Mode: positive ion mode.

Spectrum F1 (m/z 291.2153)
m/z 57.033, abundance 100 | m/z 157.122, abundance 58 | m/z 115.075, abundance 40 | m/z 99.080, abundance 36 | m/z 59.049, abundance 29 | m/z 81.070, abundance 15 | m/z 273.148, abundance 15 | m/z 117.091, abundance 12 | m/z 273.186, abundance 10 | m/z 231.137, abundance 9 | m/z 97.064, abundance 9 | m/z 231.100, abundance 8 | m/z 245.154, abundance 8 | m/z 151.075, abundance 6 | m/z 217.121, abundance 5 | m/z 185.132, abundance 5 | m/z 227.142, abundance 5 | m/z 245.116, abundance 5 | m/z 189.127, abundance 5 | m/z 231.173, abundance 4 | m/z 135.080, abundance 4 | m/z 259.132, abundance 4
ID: Tentatively C=CCOCC(C)OCC(C)OCC(C)OCC(C)O or a related isomer (C15H30O5, [M+H]+). It comes off at 11.5 min.
Possible structures for C15H30O5 [M+H]+ (probability): C=CCOCC(C)OCC(C)OCC(C)OCC(C)O, p=0.40 | 2-[2-[2-(2-prop-2-enoxypropoxy)propoxy]propoxy]propan-1-ol, C=CCOC(C)COC(C)COC(C)COC(C)CO, p=0.18 | none of these, p=0.42
Annotated peaks: 57.033: C3H5O+ | 59.049: C3H7O+ | 81.070: C6H9+ | 97.064: C6H9O+ | 99.080: C6H11O+ | 115.075: C6H11O2+ | 117.091: C6H13O2+ | 135.080: C9H11O+ | 151.075: C9H11O2+ | 157.122: C9H17O2+ | 189.127: C13H17O+

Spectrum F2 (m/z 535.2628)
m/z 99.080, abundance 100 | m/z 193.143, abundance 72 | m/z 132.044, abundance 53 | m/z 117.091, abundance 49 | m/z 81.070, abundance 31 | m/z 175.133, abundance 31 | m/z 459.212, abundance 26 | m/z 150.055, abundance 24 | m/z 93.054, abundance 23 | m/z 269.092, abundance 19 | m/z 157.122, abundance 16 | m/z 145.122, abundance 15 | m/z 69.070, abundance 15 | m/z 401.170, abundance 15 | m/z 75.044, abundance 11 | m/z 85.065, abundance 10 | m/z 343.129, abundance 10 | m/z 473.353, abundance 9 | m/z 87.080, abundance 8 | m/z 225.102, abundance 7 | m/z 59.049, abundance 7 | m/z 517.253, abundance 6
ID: Ion C27H39N2O9+, likely [M+H]+ of C27H38N2O9; structure open. It comes off at 11.5 min.
Annotated peaks: 59.049: C3H7O+ | 69.070: C5H9+ | 75.044: C3H7O2+ | 81.070: C6H9+ | 85.065: C5H9O+ | 87.080: C5H11O+ | 93.054: C3H9O3+ | 99.080: C6H11O+ | 117.091: C6H13O2+ | 132.044: C8H6NO+ | 145.122: C8H17O2+ | 150.055: C8H8NO2+ | 157.122: C9H17O2+ | 175.133: C9H19O3+ | 193.143: C9H21O4+ | 225.102: C14H13N2O+ | 269.092: C15H13N2O3+ | 401.170: C21H25N2O6+ | 459.212: C24H31N2O7+ (loss of C3H8O2) | 517.253: C27H37N2O8+ (loss of H2O)

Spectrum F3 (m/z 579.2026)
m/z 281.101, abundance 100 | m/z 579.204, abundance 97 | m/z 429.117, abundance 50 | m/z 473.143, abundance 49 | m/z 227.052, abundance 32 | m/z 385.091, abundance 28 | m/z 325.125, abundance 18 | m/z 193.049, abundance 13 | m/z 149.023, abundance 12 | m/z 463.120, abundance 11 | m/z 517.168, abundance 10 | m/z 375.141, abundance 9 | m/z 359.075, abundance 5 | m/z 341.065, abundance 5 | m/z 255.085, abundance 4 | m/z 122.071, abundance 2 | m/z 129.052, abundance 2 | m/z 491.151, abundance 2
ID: Ion C26H36NaO13+, likely [M+Na]+ of C26H36O13; structure open. This scan alone may not settle the call. It comes off at 11.5 min.
Annotated peaks: 149.023: C8H5O3+ | 193.049: C10H9O4+ | 227.052: C8H12NaO6+ | 255.085: C12H15O6+ | 281.101: C14H17O6+ | 325.125: C14H22NaO7+ | 375.141: C18H24NaO7+ | 463.120: C20H24NaO11+ | 473.143: C24H25O10+ | 579.204: C26H36NaO13+ (precursor)

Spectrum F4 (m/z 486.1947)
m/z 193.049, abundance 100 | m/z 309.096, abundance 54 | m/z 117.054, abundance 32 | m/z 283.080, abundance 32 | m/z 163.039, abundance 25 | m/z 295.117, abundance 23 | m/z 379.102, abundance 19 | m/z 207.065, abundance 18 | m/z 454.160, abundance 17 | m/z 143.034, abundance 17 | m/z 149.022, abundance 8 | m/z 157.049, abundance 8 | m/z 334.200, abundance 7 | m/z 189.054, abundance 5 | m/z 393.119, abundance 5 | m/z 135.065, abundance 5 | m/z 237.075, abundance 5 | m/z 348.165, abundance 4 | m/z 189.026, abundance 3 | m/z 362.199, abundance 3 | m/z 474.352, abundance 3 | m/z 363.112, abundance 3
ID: Ion C22H32NO11+, likely [M+NH4]+ of C22H28O11; structure open. It comes off at 11.6 min.
Annotated peaks: 117.054: C5H9O3+ | 135.065: C5H11O4+ | 143.034: C6H7O4+ | 149.022: C8H5O3+ | 157.049: C7H9O4+ | 163.039: C9H7O3+ | 189.054: C11H9O3+ | 193.049: C10H9O4+ | 207.065: C11H11O4+ | 237.075: C12H13O5+ | 283.080: C13H15O7+ | 295.117: C15H19O6+ | 309.096: C15H17O7+ | 334.200: C19H28NO4+

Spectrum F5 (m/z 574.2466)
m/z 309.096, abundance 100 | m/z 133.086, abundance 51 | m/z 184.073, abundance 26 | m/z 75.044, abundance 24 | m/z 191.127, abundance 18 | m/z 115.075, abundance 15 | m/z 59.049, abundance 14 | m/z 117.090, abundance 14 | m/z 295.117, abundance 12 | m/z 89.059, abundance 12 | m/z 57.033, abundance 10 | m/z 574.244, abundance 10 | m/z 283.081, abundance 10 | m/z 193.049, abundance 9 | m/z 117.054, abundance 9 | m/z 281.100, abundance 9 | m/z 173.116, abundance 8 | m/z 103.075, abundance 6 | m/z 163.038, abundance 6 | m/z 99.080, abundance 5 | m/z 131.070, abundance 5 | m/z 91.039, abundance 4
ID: Ion C26H40NO13+, likely [M+NH4]+ of C26H36O13; structure open. This scan alone may not settle the call. It comes off at 11.6 min.
Annotated peaks: 57.033: C3H5O+ | 59.049: C3H7O+ | 75.044: C3H7O2+ | 89.059: C4H9O2+ | 99.080: C6H11O+ | 103.075: C5H11O2+ | 115.075: C6H11O2+ | 117.054: C5H9O3+ | 117.090: C6H13O2+ | 131.070: C6H11O3+ | 133.086: C6H13O3+ | 163.038: C9H7O3+ | 173.116: C9H17O3+ | 184.073: C9H12O4+• | 191.127: C9H19O4+ | 193.049: C10H9O4+ | 281.100: C14H17O6+ | 283.081: C13H15O7+ | 295.117: C15H19O6+ | 309.096: C15H17O7+ | 574.244: C26H40NO13+ (precursor)

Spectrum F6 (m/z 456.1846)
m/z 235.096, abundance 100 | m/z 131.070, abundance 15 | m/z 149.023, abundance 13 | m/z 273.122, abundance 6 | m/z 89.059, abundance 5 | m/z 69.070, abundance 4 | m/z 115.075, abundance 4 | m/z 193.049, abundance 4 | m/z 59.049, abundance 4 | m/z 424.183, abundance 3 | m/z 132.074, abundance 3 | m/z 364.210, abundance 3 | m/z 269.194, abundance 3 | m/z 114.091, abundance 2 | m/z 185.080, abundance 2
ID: Ranked ion formulas (unconfirmed): C21H30NO10+ 0.74. Top candidate: [M+NH4]+ of C21H26O10. Assuming C21H30NO10+: fragments: 235.096 C13H15O4+, 149.023 C8H5O3+, 131.070 C6H11O3+, 115.075 C6H11O2+, 89.059 C4H9O2+, 69.070 C5H9+. It comes off at 11.6 min.

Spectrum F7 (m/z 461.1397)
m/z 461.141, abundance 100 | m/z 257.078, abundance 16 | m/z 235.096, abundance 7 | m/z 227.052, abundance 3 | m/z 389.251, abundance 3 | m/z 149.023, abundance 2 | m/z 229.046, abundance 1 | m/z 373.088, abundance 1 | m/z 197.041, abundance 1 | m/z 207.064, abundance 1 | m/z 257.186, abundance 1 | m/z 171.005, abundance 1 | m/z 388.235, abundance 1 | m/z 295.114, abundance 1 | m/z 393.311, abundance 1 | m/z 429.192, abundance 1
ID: Ion C21H26NaO10+, likely [M+Na]+ of C21H26O10; structure open. It comes off at 11.7 min.
Annotated peaks: 149.023: C8H5O3+ | 197.041: C7H10NaO5+ | 207.064: C11H11O4+ | 227.052: C8H12NaO6+ | 229.046: C11H10NaO4+ | 235.096: C13H15O4+ | 257.078: C13H14NaO4+ | 295.114: C13H20NaO6+ | 373.088: C17H18NaO8+ (loss of C4H8O2) | 461.141: C21H26NaO10+ (precursor)

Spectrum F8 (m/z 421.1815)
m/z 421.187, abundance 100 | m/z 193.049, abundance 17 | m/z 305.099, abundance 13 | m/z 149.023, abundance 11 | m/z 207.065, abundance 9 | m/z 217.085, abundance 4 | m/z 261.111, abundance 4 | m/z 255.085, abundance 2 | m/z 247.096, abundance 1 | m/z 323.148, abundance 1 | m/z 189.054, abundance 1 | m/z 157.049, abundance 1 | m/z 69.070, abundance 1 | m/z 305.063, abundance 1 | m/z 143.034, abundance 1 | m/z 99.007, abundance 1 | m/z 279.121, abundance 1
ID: Ranked ion formulas (unconfirmed): C20H30NaO8+ 0.53. Top candidate: [M+Na]+ of C20H30O8. Assuming C20H30NaO8+: assigned ions: 323.148 C17H23O6+, 305.099 C14H18NaO6+, 261.111 C15H17O4+, 255.085 C12H15O6+, 247.096 C14H15O4+, 217.085 C13H13O3+, 207.065 C11H11O4+, 193.049 C10H9O4+, 189.054 C11H9O3+, 157.049 C7H9O4+, 149.023 C8H5O3+, 143.034 C6H7O4+, 69.070 C5H9+. It comes off at 11.7 min.

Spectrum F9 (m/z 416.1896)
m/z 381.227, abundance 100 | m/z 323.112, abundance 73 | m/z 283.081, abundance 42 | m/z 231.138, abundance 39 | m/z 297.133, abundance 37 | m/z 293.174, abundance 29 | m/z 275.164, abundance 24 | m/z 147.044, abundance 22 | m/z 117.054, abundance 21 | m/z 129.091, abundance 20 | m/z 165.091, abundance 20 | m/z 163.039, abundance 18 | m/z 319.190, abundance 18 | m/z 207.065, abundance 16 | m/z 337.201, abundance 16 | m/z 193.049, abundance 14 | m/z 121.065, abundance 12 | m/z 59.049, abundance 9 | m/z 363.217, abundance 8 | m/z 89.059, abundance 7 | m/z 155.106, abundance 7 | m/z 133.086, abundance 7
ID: Best ion formula, uncertain: C19H30NO9+. This scan alone may not settle the call. It comes off at 11.8 min.
Annotated peaks: 59.049: C3H7O+ | 89.059: C4H9O2+ | 117.054: C5H9O3+ | 121.065: C8H9O+ | 129.091: C7H13O2+ | 133.086: C6H13O3+ | 147.044: C9H7O2+ | 155.106: C9H15O2+ | 163.039: C9H7O3+ | 165.091: C10H13O2+ | 193.049: C10H9O4+ | 207.065: C11H11O4+ | 231.138: C15H19O2+ | 275.164: C17H23O3+ | 283.081: C13H15O7+ | 293.174: C17H25O4+ | 297.133: C15H21O6+ | 323.112: C16H19O7+ (loss of C3H11NO2)

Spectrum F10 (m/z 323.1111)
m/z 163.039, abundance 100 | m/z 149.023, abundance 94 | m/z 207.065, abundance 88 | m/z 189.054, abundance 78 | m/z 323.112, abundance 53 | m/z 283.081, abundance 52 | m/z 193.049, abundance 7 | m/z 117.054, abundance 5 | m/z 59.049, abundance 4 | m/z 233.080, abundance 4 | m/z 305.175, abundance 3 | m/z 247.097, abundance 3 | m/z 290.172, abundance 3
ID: Best ion formula, uncertain: C16H19O7+. It comes off at 11.9 min.
Annotated peaks: 59.049: C3H7O+ | 117.054: C5H9O3+ | 149.023: C8H5O3+ | 163.039: C9H7O3+ | 189.054: C11H9O3+ | 193.049: C10H9O4+ | 207.065: C11H11O4+ | 283.081: C13H15O7+ (loss of C3H4) | 323.112: C16H19O7+ (precursor)

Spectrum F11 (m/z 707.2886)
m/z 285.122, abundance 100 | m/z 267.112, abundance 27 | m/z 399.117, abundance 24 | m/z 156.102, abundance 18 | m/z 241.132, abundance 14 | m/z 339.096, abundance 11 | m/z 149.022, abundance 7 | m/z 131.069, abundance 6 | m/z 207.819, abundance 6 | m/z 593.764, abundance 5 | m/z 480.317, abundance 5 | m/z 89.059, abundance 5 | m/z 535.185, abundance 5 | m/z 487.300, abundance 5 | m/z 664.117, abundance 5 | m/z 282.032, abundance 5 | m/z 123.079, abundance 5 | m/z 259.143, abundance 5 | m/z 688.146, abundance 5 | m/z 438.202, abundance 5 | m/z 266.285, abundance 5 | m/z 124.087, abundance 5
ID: Low-mass fragments fit 156.102 C8H14NO2+, 89.059 C4H9O2+. Ranked ion formulas (unconfirmed): C37H47N4O6S2+ 0.17. It comes off at 12.0 min.

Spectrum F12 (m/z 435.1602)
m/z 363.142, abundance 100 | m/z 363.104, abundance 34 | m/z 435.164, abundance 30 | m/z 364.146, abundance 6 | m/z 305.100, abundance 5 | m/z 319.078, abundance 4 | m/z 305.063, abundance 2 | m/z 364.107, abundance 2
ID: Ion C20H28NaO9+, likely [M+Na]+ of C20H28O9; structure open. Likely class: Benzene and substituted derivatives. It comes off at 12.0 min.
Annotated peaks: 305.100: C14H18NaO6+ | 363.104: C16H20NaO8+ (loss of C4H8O) | 435.164: C20H28NaO9+ (precursor)

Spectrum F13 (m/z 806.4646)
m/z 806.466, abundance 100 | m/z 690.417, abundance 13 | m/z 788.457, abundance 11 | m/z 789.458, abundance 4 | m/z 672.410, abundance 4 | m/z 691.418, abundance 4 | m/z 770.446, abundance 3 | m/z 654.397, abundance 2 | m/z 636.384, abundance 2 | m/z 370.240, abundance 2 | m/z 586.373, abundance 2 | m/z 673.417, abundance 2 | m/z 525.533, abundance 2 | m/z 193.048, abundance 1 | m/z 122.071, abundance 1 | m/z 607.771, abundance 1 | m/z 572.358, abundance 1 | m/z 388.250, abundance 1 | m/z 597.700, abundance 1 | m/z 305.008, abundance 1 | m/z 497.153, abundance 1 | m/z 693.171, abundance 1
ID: Losses from the precursor: H2O to 788.457, 2 H2O to 770.446. Low-mass fragments fit 122.071 C6H8N3+. It comes off at 12.0 min.

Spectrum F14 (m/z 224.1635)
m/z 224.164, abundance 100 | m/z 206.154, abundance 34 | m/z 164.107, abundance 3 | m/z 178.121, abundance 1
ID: Ion C13H22NO2+, likely [M+H]+ of C13H21NO2; structure open. It comes off at 12.1 min.
Annotated peaks: 164.107: C10H14NO+ (loss of C3H8O) | 206.154: C13H20NO+ (loss of H2O) | 224.164: C13H22NO2+ (precursor)

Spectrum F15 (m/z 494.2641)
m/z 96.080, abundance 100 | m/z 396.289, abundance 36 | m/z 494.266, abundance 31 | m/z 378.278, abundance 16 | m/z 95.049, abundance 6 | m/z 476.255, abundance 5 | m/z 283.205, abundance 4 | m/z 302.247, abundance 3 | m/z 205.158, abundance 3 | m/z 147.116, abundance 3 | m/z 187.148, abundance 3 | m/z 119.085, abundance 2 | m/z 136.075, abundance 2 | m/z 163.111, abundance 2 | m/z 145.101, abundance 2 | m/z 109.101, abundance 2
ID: Losses from the precursor: H3PO4 to 396.289. Low-mass fragments fit 96.080 C6H10N+, 95.049 C6H7O+. Ranked ion formulas (unconfirmed): C27H41ClNO5+ 0.08. It comes off at 12.1 min.

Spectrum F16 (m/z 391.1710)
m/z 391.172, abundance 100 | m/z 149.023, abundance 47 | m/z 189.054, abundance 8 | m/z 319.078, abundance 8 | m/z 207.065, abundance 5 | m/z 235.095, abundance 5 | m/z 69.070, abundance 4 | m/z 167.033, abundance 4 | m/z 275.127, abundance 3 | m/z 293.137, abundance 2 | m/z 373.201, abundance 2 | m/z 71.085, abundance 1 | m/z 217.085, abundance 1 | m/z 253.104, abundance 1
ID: Best ion formula, uncertain: C19H28NaO7+. It comes off at 12.1 min.
Annotated peaks: 69.070: C5H9+ | 149.023: C8H5O3+ | 167.033: C8H7O4+ | 189.054: C11H9O3+ | 207.065: C11H11O4+ | 235.095: C13H15O4+ | 275.127: C16H19O4+ | 293.137: C16H21O5+ (loss of C3H7NaO2) | 319.078: C14H16NaO7+ (loss of C5H12) | 391.172: C19H28NaO7+ (precursor)

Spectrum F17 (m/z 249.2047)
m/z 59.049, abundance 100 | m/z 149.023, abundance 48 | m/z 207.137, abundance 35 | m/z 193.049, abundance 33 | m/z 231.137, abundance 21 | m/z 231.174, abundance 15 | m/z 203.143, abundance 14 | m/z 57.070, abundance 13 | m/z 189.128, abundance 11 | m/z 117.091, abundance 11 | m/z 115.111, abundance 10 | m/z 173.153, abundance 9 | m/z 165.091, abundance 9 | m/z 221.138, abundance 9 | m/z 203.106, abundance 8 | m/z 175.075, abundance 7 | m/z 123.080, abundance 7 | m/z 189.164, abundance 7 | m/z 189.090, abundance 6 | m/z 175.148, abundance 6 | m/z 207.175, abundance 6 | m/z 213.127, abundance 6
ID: Ion C13H29O4+, likely [M+H]+ of C13H28O4; structure open. It comes off at 12.2 min.

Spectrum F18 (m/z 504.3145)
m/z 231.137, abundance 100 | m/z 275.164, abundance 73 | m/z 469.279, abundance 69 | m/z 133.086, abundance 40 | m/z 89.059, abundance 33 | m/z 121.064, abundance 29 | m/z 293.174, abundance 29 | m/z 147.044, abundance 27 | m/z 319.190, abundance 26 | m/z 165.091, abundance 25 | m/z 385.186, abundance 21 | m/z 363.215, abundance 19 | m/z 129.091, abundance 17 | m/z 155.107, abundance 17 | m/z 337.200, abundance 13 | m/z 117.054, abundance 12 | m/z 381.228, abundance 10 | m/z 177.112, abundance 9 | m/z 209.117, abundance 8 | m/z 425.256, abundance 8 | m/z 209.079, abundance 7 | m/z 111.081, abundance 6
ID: Ion C25H46NO9+, likely [M+NH4]+ of C25H42O9; structure open. It comes off at 12.2 min.
Annotated peaks: 89.059: C4H9O2+ | 111.081: C7H11O+ | 117.054: C5H9O3+ | 121.064: C8H9O+ | 129.091: C7H13O2+ | 133.086: C6H13O3+ | 147.044: C9H7O2+ | 155.107: C9H15O2+ | 165.091: C10H13O2+ | 177.112: C8H17O4+ | 209.079: C11H13O4+ | 209.117: C12H17O3+ | 231.137: C15H19O2+ | 275.164: C17H23O3+ | 469.279: C25H41O8+ (loss of H2O + NH3)

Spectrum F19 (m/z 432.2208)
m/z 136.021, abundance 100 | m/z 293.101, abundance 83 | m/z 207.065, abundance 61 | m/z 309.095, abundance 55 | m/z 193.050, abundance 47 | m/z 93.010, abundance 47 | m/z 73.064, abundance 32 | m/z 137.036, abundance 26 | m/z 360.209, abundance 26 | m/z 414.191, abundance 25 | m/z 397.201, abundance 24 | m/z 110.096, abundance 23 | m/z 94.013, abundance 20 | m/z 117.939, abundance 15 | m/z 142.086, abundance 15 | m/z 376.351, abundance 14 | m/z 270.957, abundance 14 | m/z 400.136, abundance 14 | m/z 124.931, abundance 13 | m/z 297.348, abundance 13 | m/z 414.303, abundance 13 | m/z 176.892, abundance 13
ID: Best ion formula, uncertain: C20H34NO9+. It comes off at 12.3 min.

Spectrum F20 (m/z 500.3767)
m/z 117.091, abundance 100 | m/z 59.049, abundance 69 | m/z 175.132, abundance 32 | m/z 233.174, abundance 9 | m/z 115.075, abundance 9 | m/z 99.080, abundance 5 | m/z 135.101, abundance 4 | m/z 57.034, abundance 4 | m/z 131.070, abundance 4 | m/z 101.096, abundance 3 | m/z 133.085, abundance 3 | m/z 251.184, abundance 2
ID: [M+NH4]+ of C24H50O9, probably PPG (8), CC(O)COC(C)COC(C)COC(C)COC(C)COC(C)COC(C)COC(C)CO. It comes off at 12.3 min.
Possible structures for C24H50O9 [M+NH4]+ (probability): PPG (8), CC(O)COC(C)COC(C)COC(C)COC(C)COC(C)COC(C)COC(C)CO, p=0.71 | CC(O)COC(C)COC(C)COC(C)COCC(C)OCC(C)OCC(C)OCC(C)O, p=0.06 | none of these, p=0.23
Annotated peaks: 59.049: C3H7O+ | 99.080: C6H11O+ | 115.075: C6H11O2+ | 117.091: C6H13O2+ | 175.132: C9H19O3+ | 233.174: C12H25O4+

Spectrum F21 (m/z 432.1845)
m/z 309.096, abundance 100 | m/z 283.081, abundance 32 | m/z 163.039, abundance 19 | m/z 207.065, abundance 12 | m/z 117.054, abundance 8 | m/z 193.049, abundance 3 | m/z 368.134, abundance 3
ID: Ion C19H30NO10+, likely [M+NH4]+ of C19H26O10; structure open. Much of the strong signal is not assigned to this ion. It comes off at 12.5 min.

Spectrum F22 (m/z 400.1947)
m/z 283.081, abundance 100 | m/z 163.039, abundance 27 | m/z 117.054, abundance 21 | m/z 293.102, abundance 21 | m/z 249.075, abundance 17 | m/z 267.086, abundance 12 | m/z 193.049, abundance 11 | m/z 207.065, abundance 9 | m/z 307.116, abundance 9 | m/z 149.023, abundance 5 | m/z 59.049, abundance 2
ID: Ion C19H30NO8+, likely [M+NH4]+ of C19H26O8; structure open. It comes off at 12.6 min.
Annotated peaks: 117.054: C5H9O3+ | 149.023: C8H5O3+ | 163.039: C9H7O3+ | 193.049: C10H9O4+ | 207.065: C11H11O4+ | 267.086: C13H15O6+ | 283.081: C13H15O7+ | 307.116: C16H19O6+ (loss of C3H11NO2)

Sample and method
Source given for the study: environmental samples
MS platform: LTQ Orbitrap Elite
This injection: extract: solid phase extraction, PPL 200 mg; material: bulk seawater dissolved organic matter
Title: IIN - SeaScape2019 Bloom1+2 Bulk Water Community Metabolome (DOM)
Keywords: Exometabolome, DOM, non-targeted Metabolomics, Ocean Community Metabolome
